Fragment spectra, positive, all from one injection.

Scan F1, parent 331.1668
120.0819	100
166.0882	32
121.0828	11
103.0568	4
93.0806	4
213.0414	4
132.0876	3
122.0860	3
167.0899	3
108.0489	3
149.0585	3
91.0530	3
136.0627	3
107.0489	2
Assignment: Ion formula C18H23N2O4+; adduct and structure open. A better scan would help confirm this. RT = 0.7 min.
Peaks:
- 120.0819 C8H10N+
Chance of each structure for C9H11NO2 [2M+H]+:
- Phenylalanine, NC(Cc1ccccc1)C(=O)O (0.30)
- not listed (0.70)

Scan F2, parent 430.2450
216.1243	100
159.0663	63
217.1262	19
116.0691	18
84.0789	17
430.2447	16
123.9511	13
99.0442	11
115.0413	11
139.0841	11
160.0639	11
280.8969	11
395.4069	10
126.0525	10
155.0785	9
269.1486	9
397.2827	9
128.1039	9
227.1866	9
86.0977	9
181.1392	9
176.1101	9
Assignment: Low-mass fragments fit 86.0977 C5H12N+. Formula: undetermined. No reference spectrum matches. RT = 3.8 min

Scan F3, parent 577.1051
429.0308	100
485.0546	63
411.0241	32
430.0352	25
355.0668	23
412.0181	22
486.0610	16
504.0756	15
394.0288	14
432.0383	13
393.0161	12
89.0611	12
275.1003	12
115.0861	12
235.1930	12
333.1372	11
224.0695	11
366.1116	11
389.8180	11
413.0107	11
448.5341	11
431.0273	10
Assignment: Low-mass fragments fit 115.0861 C5H11N2O+, 89.0611 C4H9O2+. Tentative formulas, best first: C15H27N6O14P2+ (96% of fragment height). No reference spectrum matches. RT = 3.9 min

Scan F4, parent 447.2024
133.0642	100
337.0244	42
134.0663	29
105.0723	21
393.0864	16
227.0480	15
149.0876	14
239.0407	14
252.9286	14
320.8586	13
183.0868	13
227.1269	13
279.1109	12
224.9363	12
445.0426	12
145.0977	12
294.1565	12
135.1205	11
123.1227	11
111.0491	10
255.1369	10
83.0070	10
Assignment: Best ion formula, uncertain: C24H31O8+. Much of the strong signal is not assigned to this ion. RT = 5.4 min

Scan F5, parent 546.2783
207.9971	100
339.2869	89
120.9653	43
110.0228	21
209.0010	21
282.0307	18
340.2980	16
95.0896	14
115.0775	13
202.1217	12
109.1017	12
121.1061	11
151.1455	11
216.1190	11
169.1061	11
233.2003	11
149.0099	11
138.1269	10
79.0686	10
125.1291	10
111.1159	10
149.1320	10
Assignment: Low-mass fragments fit 111.1159 C8H15+, 109.1017 C8H13+. Formula: undetermined. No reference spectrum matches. RT = 6.6 min

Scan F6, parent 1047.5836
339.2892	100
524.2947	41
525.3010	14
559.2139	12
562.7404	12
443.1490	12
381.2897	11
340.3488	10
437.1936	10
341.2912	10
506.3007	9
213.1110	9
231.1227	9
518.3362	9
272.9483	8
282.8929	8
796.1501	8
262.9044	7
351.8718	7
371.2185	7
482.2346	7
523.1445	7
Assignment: Tentatively the lipid LPS 18:1 (C24H46NO9P, [2M+H]+). This ion alone may not settle the call. RT = 6.6 min.
Peaks:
- 351.8718 C3NO15P2+
- 339.2892 C21H39O3+
- 231.1227 C11H19O5+
- 213.1110 C11H17O4+

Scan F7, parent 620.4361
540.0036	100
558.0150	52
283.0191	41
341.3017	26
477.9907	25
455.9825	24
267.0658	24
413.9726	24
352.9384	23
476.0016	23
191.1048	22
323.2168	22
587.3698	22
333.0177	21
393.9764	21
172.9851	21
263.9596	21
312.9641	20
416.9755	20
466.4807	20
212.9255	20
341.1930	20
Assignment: Best ion formula, uncertain: C32H62NO10+. This spectrum alone may not be enough to confirm it. Much of the strong signal is not assigned to this ion. RT = 6.9 min

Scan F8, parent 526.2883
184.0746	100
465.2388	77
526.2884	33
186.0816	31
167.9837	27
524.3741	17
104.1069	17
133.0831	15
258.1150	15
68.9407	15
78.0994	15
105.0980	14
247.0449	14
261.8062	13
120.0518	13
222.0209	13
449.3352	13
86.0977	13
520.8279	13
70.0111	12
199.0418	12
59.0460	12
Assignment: Low-mass fragments fit 104.1069 C5H14NO+, 86.0977 C5H12N+. Formula: undetermined. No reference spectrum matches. RT = 7.4 min

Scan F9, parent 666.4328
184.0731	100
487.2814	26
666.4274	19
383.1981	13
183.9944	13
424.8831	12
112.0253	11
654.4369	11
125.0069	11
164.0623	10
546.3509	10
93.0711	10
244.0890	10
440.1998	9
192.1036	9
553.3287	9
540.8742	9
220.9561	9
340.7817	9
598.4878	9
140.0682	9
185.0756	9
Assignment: Likely formula C33H64NO10P ([M+H]+, ion C33H65NO10P+). A better scan would help confirm this. RT = 7.4 min.
Peaks:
- 666.4274 C33H65NO10P+ precursor
- 553.3287 C30H50O7P+ (loss of C3H15NO3)
- 192.1036 C11H14NO2+
- 184.0731 C5H15NO4P+
- 125.0069 C2H5O6+
- 112.0253 CH6NO5+
- 93.0711 C7H9+

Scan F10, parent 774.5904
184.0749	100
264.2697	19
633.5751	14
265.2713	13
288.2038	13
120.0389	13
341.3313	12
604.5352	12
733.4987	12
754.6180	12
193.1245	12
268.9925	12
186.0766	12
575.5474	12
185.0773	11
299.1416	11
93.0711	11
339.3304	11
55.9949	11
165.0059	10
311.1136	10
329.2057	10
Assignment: Neutral losses: C2H8NO4P to 633.5751. Low-mass fragments fit 93.0711 C7H9+. Formula: undetermined. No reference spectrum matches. RT = 8.4 min

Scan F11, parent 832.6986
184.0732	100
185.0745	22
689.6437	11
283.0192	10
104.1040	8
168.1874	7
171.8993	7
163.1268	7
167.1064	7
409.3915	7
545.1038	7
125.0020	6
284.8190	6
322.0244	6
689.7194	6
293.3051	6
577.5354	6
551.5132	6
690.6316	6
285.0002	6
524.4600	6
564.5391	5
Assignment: Best ion formula, uncertain: C47H96N2O7P+. What was isolated is the M+1 isotope of that ion. RT = 9.3 min

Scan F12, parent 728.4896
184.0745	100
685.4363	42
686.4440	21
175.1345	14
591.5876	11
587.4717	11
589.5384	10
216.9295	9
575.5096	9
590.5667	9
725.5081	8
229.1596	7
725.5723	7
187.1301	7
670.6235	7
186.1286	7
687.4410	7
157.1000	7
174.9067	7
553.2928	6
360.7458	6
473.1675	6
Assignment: Neutral losses: C3H6 to 686.4440, C2H8NO4P to 587.4717. Formula: undetermined. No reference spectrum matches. RT = 9.3 min

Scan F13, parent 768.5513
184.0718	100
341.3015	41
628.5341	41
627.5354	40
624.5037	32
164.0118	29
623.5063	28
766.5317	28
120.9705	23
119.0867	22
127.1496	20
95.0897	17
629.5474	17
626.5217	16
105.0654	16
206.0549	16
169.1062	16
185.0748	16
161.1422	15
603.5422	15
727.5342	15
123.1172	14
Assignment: Best ion formula, uncertain: C43H79NO8P+. RT = 9.7 min.
Peaks:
- 627.5354 C41H71O4+ (loss of C2H8NO4P)
- 123.1172 C9H15+
- 119.0867 C9H11+

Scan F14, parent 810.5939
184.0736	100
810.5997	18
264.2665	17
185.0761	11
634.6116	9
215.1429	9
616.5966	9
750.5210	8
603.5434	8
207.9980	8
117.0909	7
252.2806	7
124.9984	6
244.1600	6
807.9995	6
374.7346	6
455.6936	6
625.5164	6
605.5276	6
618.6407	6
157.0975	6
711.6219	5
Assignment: Tentatively the lipid PC 38:4 (C46H84NO8P, [M+H]+). A better scan would help confirm this. RT = 10.1 min.
Peaks:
- 810.5997 C46H85NO8P+ precursor
- 634.6116 C41H80NO3+ (loss of C5H5O5P)
- 605.5276 C35H74O5P+
- 264.2665 C18H34N+
- 215.1429 C15H19O+
- 184.0736 C5H15NO4P+
- 117.0909 C6H13O2+

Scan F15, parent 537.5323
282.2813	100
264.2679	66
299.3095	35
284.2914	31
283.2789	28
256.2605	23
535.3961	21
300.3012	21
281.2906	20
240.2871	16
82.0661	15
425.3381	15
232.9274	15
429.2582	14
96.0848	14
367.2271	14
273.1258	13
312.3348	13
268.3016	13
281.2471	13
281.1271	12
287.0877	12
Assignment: Best ion formula, uncertain: C34H69N2O2+. A better scan would help confirm this. RT = 10.1 min

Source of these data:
Study organism: Homo sapiens
Acquired on: maXis
Preparation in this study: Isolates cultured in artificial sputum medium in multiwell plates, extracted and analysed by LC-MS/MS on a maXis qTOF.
Material: culture
Medium: artificial sputum medium
Project: CF Strains ASM Media
Tags: Cystic Fibrosis, isolates, pathogen
MassIVE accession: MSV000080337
